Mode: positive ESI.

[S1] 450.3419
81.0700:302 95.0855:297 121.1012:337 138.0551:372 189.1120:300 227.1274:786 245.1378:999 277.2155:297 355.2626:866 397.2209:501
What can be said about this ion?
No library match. No confident formula. Fragments with one fitting formula: 95.0855 C7H11+, 81.0700 C6H9+. RT 222 s.

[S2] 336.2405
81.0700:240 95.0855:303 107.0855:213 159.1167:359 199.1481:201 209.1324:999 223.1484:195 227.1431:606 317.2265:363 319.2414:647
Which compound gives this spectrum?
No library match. No confident formula. Fragments with one fitting formula: 159.1167 C12H15+, 107.0855 C8H11+, 95.0855 C7H11+, 81.0700 C6H9+. RT 242 s.

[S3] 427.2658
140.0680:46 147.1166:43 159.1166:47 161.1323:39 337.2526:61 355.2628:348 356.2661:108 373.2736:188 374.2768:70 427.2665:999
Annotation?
Ion formula probably C21H40NaO7+. Another ion of the same compound would help confirm this. RT 235 s.

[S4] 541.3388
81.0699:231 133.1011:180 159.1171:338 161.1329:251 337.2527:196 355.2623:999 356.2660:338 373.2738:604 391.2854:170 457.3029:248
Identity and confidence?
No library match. No confident formula. Fragments with one fitting formula: 161.1329 C12H17+, 159.1171 C12H15+, 133.1011 C10H13+, 81.0699 C6H9+. RT 222 s.

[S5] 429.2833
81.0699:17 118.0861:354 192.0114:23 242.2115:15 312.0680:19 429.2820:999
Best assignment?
Ion formula probably C21H42NaO7+. Another ion of the same compound would help confirm this. RT 228 s.

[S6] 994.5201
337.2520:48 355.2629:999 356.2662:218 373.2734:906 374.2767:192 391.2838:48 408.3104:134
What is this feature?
Ion formula probably C48H84NO16S2+. Another ion of the same compound would help confirm this. Estimated probability 0.86. RT 224 s.
Peak formulas, by exact mass: 337.2520 = C24H33O+; 355.2629 = C24H35O2+; 373.2734 = C24H37O3+; 391.2838 = C24H39O4+; 408.3104 = C24H42NO4+

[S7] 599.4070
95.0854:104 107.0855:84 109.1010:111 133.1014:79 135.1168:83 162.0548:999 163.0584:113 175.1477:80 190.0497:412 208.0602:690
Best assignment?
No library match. No confident formula. Fragments with one fitting formula: 135.1168 C10H15+, 133.1014 C10H13+, 109.1010 C8H13+, 107.0855 C8H11+, 95.0854 C7H11+. RT 271 s.

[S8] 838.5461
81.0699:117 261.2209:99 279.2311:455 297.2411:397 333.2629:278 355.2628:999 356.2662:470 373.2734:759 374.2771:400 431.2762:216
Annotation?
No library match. No confident formula. Fragments with one fitting formula: 81.0699 C6H9+. RT 226 s.

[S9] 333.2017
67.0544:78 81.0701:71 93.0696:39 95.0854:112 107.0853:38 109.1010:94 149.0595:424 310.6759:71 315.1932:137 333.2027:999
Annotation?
C18H30NaO4+; most likely C18H30O4 as [M+Na]+. No structure assigned. Estimated probability 0.73. RT 251 s.
Peak formulas, by exact mass: 67.0544 = C5H7+; 81.0701 = C6H9+; 93.0696 = C7H9+; 95.0854 = C7H11+; 107.0853 = C8H11+; 109.1010 = C8H13+; 149.0595 = C9H9O2+; 315.1932 = C18H28NaO3+ loss of H2O; 333.2027 = C18H30NaO4+ (precursor)

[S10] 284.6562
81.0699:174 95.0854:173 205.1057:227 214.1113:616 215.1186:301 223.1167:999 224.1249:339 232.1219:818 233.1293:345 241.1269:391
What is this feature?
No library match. No confident formula. Fragments with one fitting formula: 81.0699 C6H9+. RT 252 s.

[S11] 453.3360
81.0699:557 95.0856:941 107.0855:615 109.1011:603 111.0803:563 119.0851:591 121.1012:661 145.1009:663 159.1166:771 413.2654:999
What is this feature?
Composition C30H45O3+; not identified further. Estimated probability 1.00. RT 271 s.
Peak formulas, by exact mass: 81.0699 = C6H9+; 95.0856 = C7H11+; 107.0855 = C8H11+; 109.1011 = C8H13+; 111.0803 = C7H11O+; 119.0851 = C9H11+; 145.1009 = C11H13+; 159.1166 = C12H15+

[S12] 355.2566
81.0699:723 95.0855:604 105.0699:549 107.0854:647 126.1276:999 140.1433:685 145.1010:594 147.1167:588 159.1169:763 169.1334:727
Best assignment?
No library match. Formula candidates: C19H35N2O4+ (95% of fragment height). Fragments with one fitting formula: 147.1167 C11H15+, 145.1010 C11H13+, 140.1433 C9H18N+, 126.1276 C8H16N+, 107.0854 C8H11+, 105.0699 C8H9+, 95.0855 C7H11+, 81.0699 C6H9+. RT 219 s.

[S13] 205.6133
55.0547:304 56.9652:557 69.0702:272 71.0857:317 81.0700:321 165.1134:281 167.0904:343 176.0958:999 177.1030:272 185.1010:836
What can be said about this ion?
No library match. No confident formula. RT 228 s.

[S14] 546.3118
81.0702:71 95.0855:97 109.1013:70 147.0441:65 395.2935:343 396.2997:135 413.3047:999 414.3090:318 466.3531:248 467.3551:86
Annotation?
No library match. No confident formula. Precursor loses SO3 to 466.3531. Fragments with one fitting formula: 109.1013 C8H13+, 95.0855 C7H11+, 81.0702 C6H9+. RT 263 s.

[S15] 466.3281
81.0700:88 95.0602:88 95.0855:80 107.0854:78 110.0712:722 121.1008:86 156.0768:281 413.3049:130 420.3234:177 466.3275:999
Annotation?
Ion formula probably C25H44N3O5+. Estimated probability 0.53. RT 231 s.
Candidates for C25H43N3O5 [M+H]+, with the chance of each: O=C(O)CCCCCCCCCCCCCCCCCC(=O)NC(Cc1cnc[nH]1)C(=O)O (in silico) 0.10; something else 0.90
Peak formulas, by exact mass: 81.0700 = C6H9+; 95.0602 = C5H7N2+; 95.0855 = C7H11+; 107.0854 = C8H11+; 110.0712 = C5H8N3+; 156.0768 = C6H10N3O2+; 413.3049 = C25H39N3O2+•; 420.3234 = C24H42N3O3+ loss of CH2O2; 466.3275 = C25H44N3O5+ (precursor)

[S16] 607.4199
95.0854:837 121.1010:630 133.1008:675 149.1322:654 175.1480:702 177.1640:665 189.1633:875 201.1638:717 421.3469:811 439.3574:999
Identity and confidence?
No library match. No confident formula. Fragments with one fitting formula: 149.1322 C11H17+, 133.1008 C10H13+, 95.0854 C7H11+. RT 269 s.

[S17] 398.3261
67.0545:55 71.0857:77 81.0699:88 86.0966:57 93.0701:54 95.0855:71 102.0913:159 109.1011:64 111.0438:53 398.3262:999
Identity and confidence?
Composition C23H44NO4+; not identified further. A better scan would help confirm this. Estimated probability 0.91. RT 253 s.
Peak formulas, by exact mass: 67.0545 = C5H7+; 71.0857 = C5H11+; 81.0699 = C6H9+; 86.0966 = C5H12N+; 93.0701 = C7H9+; 95.0855 = C7H11+; 102.0913 = C5H12NO+; 109.1011 = C8H13+; 111.0438 = C6H7O2+; 398.3262 = C23H44NO4+ (precursor)

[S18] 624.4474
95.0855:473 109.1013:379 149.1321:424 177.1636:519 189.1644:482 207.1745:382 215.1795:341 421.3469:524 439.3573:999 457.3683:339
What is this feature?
Composition C35H62NO8+; not identified further. Class: Prenol lipids. Estimated probability 0.99. RT 270 s.
Peak formulas, by exact mass: 95.0855 = C7H11+; 109.1013 = C8H13+; 149.1321 = C11H17+; 177.1636 = C13H21+; 189.1644 = C14H21+; 207.1745 = C14H23O+; 215.1795 = C16H23+; 457.3683 = C30H49O3+

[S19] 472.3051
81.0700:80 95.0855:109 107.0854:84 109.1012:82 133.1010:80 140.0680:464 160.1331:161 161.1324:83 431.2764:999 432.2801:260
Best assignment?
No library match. No confident formula. Fragments with one fitting formula: 161.1324 C12H17+, 133.1010 C10H13+, 109.1012 C8H13+, 107.0854 C8H11+, 95.0855 C7H11+, 81.0700 C6H9+. RT 236 s.

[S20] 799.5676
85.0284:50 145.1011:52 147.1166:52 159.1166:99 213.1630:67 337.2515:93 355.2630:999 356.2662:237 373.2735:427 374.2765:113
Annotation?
Ion formula probably C48H79O9+. Another ion of the same compound would help confirm this. Estimated probability 0.84. RT 244 s.
Peak formulas, by exact mass: 85.0284 = C4H5O2+; 145.1011 = C11H13+; 147.1166 = C11H15+; 159.1166 = C12H15+; 213.1630 = C16H21+; 337.2515 = C24H33O+; 355.2630 = C24H35O2+; 373.2735 = C24H37O3+

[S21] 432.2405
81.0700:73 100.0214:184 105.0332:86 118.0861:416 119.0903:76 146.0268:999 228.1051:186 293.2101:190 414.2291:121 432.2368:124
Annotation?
C21H38NO6S+; most likely C21H37NO6S as [M+H]+. No structure assigned. A better scan would help confirm this. Estimated probability 0.73. RT 226 s.
Peak formulas, by exact mass: 81.0700 = C6H9+; 100.0214 = C4H6NS+; 105.0332 = C7H5O+; 118.0861 = C5H12NO2+; 146.0268 = C5H8NO2S+; 228.1051 = C11H18NO2S+; 293.2101 = C18H29O3+; 414.2291 = C21H36NO5S+ loss of H2O; 432.2368 = C21H38NO6S+ (precursor)

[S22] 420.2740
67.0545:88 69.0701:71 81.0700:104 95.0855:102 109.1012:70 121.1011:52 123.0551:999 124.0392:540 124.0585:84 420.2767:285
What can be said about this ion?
Composition C24H38NO5+; not identified further. A better scan would help confirm this. RT 230 s.

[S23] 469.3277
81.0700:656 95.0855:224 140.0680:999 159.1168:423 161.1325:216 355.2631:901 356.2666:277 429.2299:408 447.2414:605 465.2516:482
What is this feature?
Ion formula probably C30H45O4+. A better scan would help confirm this. Estimated probability 0.90. RT 232 s.
Peak formulas, by exact mass: 81.0700 = C6H9+; 95.0855 = C7H11+; 159.1168 = C12H15+; 161.1325 = C12H17+; 355.2631 = C24H35O2+

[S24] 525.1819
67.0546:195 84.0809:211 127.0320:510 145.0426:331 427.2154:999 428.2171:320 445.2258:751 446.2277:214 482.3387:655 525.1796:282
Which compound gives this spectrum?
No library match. No confident formula. Precursor loses SO3 to 445.2258. Fragments with one fitting formula: 84.0809 C5H10N+, 67.0546 C5H7+. Often a marker: 84.0809 (lysine or pipecolate immonium); isomers are possible. RT 218 s.

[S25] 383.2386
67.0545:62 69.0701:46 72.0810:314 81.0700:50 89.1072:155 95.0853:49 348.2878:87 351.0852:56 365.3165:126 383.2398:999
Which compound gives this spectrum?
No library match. No confident formula. Fragments with one fitting formula: 95.0853 C7H11+, 89.1072 C4H13N2+, 81.0700 C6H9+, 72.0810 C4H10N+, 69.0701 C5H9+, 67.0545 C5H7+. RT 228 s.

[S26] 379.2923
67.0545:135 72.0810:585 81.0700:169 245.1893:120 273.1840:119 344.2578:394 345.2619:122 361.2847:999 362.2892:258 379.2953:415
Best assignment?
Ion formula probably C22H39N2O3+. Estimated probability 0.79. RT 242 s.
Peak formulas, by exact mass: 67.0545 = C5H7+; 72.0810 = C4H10N+; 81.0700 = C6H9+; 245.1893 = C17H25O+; 344.2578 = C22H34NO2+ loss of H2O + NH3; 361.2847 = C22H37N2O2+ loss of H2O; 379.2953 = C22H39N2O3+ (precursor)

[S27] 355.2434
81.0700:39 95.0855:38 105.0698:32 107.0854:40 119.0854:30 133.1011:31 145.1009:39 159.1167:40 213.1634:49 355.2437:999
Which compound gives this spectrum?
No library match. Formula candidates: C27H31+ (96% of fragment height). Fragments with one fitting formula: 159.1167 C12H15+, 145.1009 C11H13+, 133.1011 C10H13+, 119.0854 C9H11+, 107.0854 C8H11+, 105.0698 C8H9+, 95.0855 C7H11+, 81.0700 C6H9+. RT 226 s.

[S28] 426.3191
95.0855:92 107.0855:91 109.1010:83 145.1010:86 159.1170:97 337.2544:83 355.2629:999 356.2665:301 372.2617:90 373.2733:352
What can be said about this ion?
Likely Muricholic acid, CC(CCC(=O)O)C1CCC2C3C(O)C(O)C4CC(O)CCC4(C)C3CCC12C (C24H40O5, [M+NH4]+). Class: Steroids and steroid derivatives. Estimated probability 0.71. RT 248 s.
Candidates for C24H40O5 [M+NH4]+, with the chance of each: Muricholic acid, CC(CCC(=O)O)C1CCC2C3C(O)C(O)C4CC(O)CCC4(C)C3CCC12C 0.71; CC(CCC(=O)O)C1CCC2C3C(O)CC4CC(O)CCC4(C)C3C(O)CC12C 0.05; something else 0.24
Peak formulas, by exact mass: 95.0855 = C7H11+; 107.0855 = C8H11+; 109.1010 = C8H13+; 145.1010 = C11H13+; 159.1170 = C12H15+; 337.2544 = C24H33O+ loss of H11NO4; 355.2629 = C24H35O2+ loss of H9NO3; 373.2733 = C24H37O3+ loss of 2 H2O + NH3

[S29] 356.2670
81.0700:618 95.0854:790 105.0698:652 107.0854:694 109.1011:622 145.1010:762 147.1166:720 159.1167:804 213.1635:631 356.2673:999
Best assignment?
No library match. No confident formula. Fragments with one fitting formula: 159.1167 C12H15+, 147.1166 C11H15+, 145.1010 C11H13+, 109.1011 C8H13+, 107.0854 C8H11+, 105.0698 C8H9+, 95.0854 C7H11+, 81.0700 C6H9+. RT 255 s.

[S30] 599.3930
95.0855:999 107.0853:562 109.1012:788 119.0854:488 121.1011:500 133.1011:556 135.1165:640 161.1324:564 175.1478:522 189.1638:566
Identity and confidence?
Tentatively soyasapogenol B 3-O-beta-glucuronide, CC1(C)CC(O)C2(C)CCC3(C)C(=CCC4C5(C)CCC(OC6OC(C(=O)O)C(O)C(O)C6O)C(C)(CO)C5CCC43C)C2C1 or a related isomer (C36H58O9, [M+H-2H2O]+). Estimated probability 0.50. RT 265 s.
Candidates for C36H58O9 [M+H-2H2O]+, with the chance of each: soyasapogenol B 3-O-beta-glucuronide, CC1(C)CC(O)C2(C)CCC3(C)C(=CCC4C5(C)CCC(OC6OC(C(=O)O)C(O)C(O)C6O)C(C)(CO)C5CCC43C)C2C1 0.24; something else 0.76
Peak formulas, by exact mass: 95.0855 = C7H11+; 107.0853 = C8H11+; 109.1012 = C8H13+; 119.0854 = C9H11+; 133.1011 = C10H13+; 135.1165 = C10H15+; 161.1324 = C12H17+; 175.1478 = C13H19+; 189.1638 = C14H21+

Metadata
Sample origin: Mus musculus
Mass spectrometer: Q Exactive
Material: feces
Method: C18 UHPLC, Q Exactive, positive mode
Strain: C57BL/6N
Title: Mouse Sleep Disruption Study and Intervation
